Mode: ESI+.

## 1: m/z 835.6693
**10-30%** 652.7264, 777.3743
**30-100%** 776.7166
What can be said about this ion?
Ion formula probably C47H93N2NaO6P+. A better scan would help confirm this. Much of the strong signal is not assigned to this ion. RT 23.3 min.

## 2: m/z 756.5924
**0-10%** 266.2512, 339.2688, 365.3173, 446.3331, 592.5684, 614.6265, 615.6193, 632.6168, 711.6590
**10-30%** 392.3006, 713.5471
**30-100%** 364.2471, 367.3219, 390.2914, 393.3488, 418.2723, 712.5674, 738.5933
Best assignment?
Ion C43H83NO7P+, likely [M+H]+ of C43H82NO7P; structure open. Likely class: Glycerophospholipids. RT 23.2 min.
Fragment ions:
339.2688: C24H35O+
367.3219: C23H43O3+
418.2723: C21H41NO5P+
592.5684: C38H74NO3+ loss of C5H9O4P
712.5674: C41H79NO6P+ loss of C2H4O

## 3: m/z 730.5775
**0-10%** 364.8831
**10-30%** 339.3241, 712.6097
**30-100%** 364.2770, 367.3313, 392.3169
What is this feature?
Ion formula probably C41H81NO7P+. A better scan would help confirm this. RT 23.3 min.
Fragment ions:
392.3169: C24H42NO3+

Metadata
Organism or sample type: Homo sapiens
Instrument: LTQ Orbitrap Velos
Study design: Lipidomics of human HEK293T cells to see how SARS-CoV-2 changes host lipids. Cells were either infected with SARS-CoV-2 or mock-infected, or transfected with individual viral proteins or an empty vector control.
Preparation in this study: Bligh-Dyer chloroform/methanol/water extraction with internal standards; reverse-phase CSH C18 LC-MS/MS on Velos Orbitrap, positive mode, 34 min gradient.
Strain: HEK293T
Material: cells
Time: 48 h
Treatment: viral protein NSP11 plasmid
Project: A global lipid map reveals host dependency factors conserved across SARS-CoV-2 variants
